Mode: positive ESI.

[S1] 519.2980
(84.082;41) = C5H10N+
(147.116;17) = C11H15+
(164.110;63)
(176.109;38) = C11H14NO+
(357.248;17) = C23H33O3+
(373.251;24) = C22H33N2O3+
(385.252;19)
(391.264;48) = C22H35N2O4+
(403.269;32) = C21H39O7+
(435.255;100) = C23H35N2O6+ (CH8O4 lost)
(436.260;32)
(447.254;33) = C24H35N2O6+ (H8O4 lost)
(465.266;25) = C24H37N2O7+ (3 H2O lost)
(519.299;19) = precursor
Call: Ion formula probably C24H43N2O10+. (p = 0.69). RT = 251 s

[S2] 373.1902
(85.029;23) = C4H5O2+
(93.072;18) = C7H9+
(119.088;32) = C9H11+
(131.087;20) = C10H11+
(133.103;43) = C10H13+
(145.103;30) = C11H13+
(147.119;100) = C11H15+
(149.062;21) = C9H9O2+
(157.103;22) = C12H13+
(165.130;29) = C11H17O+
(185.138;19)
(193.126;47)
(252.190;20)
(353.251;55)
Call: Ion formula probably C18H29O8+. (p = 0.69). RT = 252 s

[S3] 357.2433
(84.081;100) = C5H10N+
(85.085;6)
(105.070;5) = C8H9+
(119.089;5)
(129.104;9) = C6H13N2O+
(130.088;77) = C6H12NO2+
(131.090;6)
(133.103;13) = C10H13+
(147.117;32) = C11H15+
(193.126;11)
(275.216;10) = C17H27N2O+ (CH6O4 lost)
(293.226;14) = C17H29N2O2+ (CH2O2 + H2O lost)
(321.221;8) = C18H29N2O3+ (2 H2O lost)
(357.242;9) = precursor
Call: Ion C18H33N2O5+, likely [M+H]+ of C18H32N2O5; structure open. Likely class: Carboxylic acids and derivatives. A better scan would help confirm this. (p = 0.89). RT = 253 s

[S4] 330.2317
(105.034;25) = C7H5O+
(125.060;5) = C7H9O2+
(149.062;100) = C9H9O2+
(149.099;5) = C10H13O+
(150.066;6)
(209.121;13)
(259.089;6)
(277.100;11)
Call: Ion C17H32NO5+, likely [M+NH4]+ of C17H28O5; structure open. A better scan would help confirm this. (p = 0.76). RT = 262 s

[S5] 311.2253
(83.050;9) = C5H7O+
(85.028;15) = C4H5O2+
(95.086;9) = C7H11+
(105.035;36) = C7H5O+
(107.088;10) = C8H11+
(121.104;9) = C9H13+
(123.080;10) = C8H11O+
(125.062;13)
(125.097;12) = C8H13O+
(131.087;8) = C10H11+
(133.102;9) = C10H13+
(145.102;8) = C11H13+
(149.062;100) = C9H9O2+
(163.115;8)
Call: Composition C18H31O4+; not identified further. A better scan would help confirm this. (p = 0.96). RT = 264 s

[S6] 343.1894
(95.087;11) = C7H11+
(105.035;100) = C7H5O+
(105.072;9) = C8H9+
(107.086;9) = C8H11+
(123.082;15) = C8H11O+
(133.063;14)
(133.103;13) = C10H13+
(135.082;10) = C9H11O+
(147.119;22) = C11H15+
(163.077;93) = C10H11O2+
(164.079;10)
(193.124;10) = C12H17O2+
(202.064;13)
(262.147;10)
Call: Ion formula probably C14H32O7P+. The call may need more than this one scan. (p = 0.64). RT = 264 s.
Ranked candidates for C14H31O7P [M+H]+: bis(2-butoxyethyl) 2-hydroxyethyl phosphate, CCCCOCCOP(=O)(OCCO)OCCOCCCC (0.12) | something else (0.88)

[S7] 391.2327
(83.086;83) = C6H11+
(97.102;43) = C7H13+
(111.082;55) = C7H11O+
(125.097;78) = C8H13O+
(157.088;92) = C8H13O3+
(175.098;47) = C8H15O4+
(189.114;50) = C9H17O4+
(203.131;44) = C10H19O4+
(217.144;82) = C11H21O4+
(227.131;53) = C12H19O4+
(231.124;55) = C11H19O5+
(245.142;100) = C12H21O5+
(373.229;65)
(389.195;42)
Call: Ion formula probably C19H35O8+. RT = 265 s

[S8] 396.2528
(84.080;16) = C5H10N+
(99.045;5) = C5H7O2+
(105.034;17) = C7H5O+
(107.086;6) = C8H11+
(109.102;10) = C8H13+
(135.083;5)
(145.051;5) = C6H9O4+
(149.062;100) = C9H9O2+
(150.066;6)
(180.104;5) = C10H14NO2+
(222.153;9)
(393.232;5)
(394.234;6)
(396.250;7) = precursor
Call: Ion C20H34N3O5+, likely [M+H]+ of C20H33N3O5; structure open. Likely class: Carboxylic acids and derivatives. A better scan would help confirm this. (p = 0.76). RT = 269 s

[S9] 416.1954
(89.060;5) = C4H9O2+
(95.048;6) = C6H7O+
(99.045;7) = C5H7O2+
(105.034;13) = C7H5O+
(107.087;4) = C8H11+
(125.097;12) = C8H13O+
(133.102;5) = C10H13+
(149.062;100) = C9H9O2+
(150.065;8)
(153.092;5) = C9H13O2+
(161.098;5) = C11H13O+
(167.071;4) = C9H11O3+
(233.106;5)
(414.334;6)
Call: Ion formula probably C19H30NO9+. (p = 0.67). RT = 270 s.
Ranked candidates for C19H26O9 [M+NH4]+: O=C(O)CCC(=O)OCCOCCOCCOCCOC(=O)c1ccccc1 (in silico) (0.17) | something else (0.83)

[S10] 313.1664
(105.034;43) = C7H5O+
(147.119;5) = C11H15+
(149.062;100) = C9H9O2+
(150.063;5)
(212.205;4)
(313.165;12) = precursor
Call: Ion formula probably C16H25O6+. Another ion of the same compound would help confirm this. (p = 0.51). RT = 270 s

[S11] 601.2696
(261.113;13)
(285.126;14)
(299.142;100)
(300.145;19)
(303.139;6) = C21H19O2+
(365.139;51)
(366.142;9)
Call: Ion C33H37N4O7+, likely [M+H]+ of C33H36N4O7; structure open. Likely class: Tetrapyrroles and derivatives. (p = 0.72). RT = 272 s.
Ranked candidates for C33H36N4O7 [M+H]+: C=CC1=C(C)C(=Cc2[nH]c(Cc3[nH]c(C=C4NC(=O)C(C)=C4C=C)c(C)c3CCC(=O)O)c(CCC(=O)O)c2C)[NH+]([O-])C1=O (0.10) | C=CC1=C(C)C(=Cc2[nH]c(Cc3[nH]c(C=C4NC(=O)C(C)=C4C4CO4)c(C)c3CCC(=O)O)c(CCC(=O)O)c2C)NC1=O (in silico) (0.07) | C=CC1=C(C)C(=O)NC1=Cc1[nH]c(Cc2[nH]c(C=C3NC(=O)C(C4CO4)=C3C)c(C)c2CCC(=O)O)c(CCC(=O)O)c1C (in silico) (0.03) | something else (0.80)

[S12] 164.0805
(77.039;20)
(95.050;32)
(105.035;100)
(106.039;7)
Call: Composition C10H11O2+; not identified further. The selected precursor is its M+1 isotope peak. (p = 0.95). RT = 272 s

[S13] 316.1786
(85.028;7) = C4H5O2+
(105.034;36) = C7H5O+ benzoyl
(106.050;6)
(133.103;6) = C10H13+
(147.118;7) = C11H15+
(149.061;100) = C9H9O2+
(150.065;11)
(193.124;4) = C12H17O2+
(227.121;5)
(255.117;4)
Call: [M+NH4]+ of C15H22O6, probably 2-[2-[2-(2-hydroxyethoxy)ethoxy]ethoxy]ethyl benzoate, O=C(OCCOCCOCCOCCO)c1ccccc1. Likely class: Benzene and substituted derivatives. (p = 0.75). RT = 273 s.
Ranked candidates for C15H22O6 [M+NH4]+: 2-[2-[2-(2-hydroxyethoxy)ethoxy]ethoxy]ethyl benzoate, O=C(OCCOCCOCCOCCO)c1ccccc1 (0.75) | something else (0.25)

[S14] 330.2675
(81.071;4) = C6H9+
(105.034;33) = C7H5O+
(109.102;8) = C8H13+
(149.062;100) = C9H9O2+
(150.064;4)
(152.109;5) = C9H14NO+
(153.092;6) = C9H13O2+
(170.119;14) = C9H16NO2+
(209.062;21)
(271.147;4)
(299.144;7)
Call: Ion formula probably C18H36NO4+. (p = 0.51). RT = 275 s

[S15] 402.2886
(81.070;18) = C6H9+
(95.085;25) = C7H11+
(111.082;18) = C7H11O+
(121.102;17) = C9H13+
(125.096;16) = C8H13O+
(137.134;22) = C10H17+
(144.104;20) = C7H14NO2+
(155.144;29) = C10H19O+
(163.150;36) = C12H19+
(199.171;18) = C12H23O2+
(215.022;12)
(227.132;16) = C12H19O4+
(325.202;12) = C18H29O5+ (C3H11NO lost)
(402.289;100) = precursor
Call: Ion C21H40NO6+, likely [M+H]+ of C21H39NO6; structure open. A better scan would help confirm this. (p = 0.83). RT = 276 s

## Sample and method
Species: Homo sapiens
Instrument: maXis
Study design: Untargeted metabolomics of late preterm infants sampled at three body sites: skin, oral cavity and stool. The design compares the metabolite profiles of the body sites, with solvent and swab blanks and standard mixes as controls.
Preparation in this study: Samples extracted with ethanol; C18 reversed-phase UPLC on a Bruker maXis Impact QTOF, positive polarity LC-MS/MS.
Clinical group: healthy late preterm infant
Material: feces
Method: C18 RP-UPLC maXis Impact positive mode
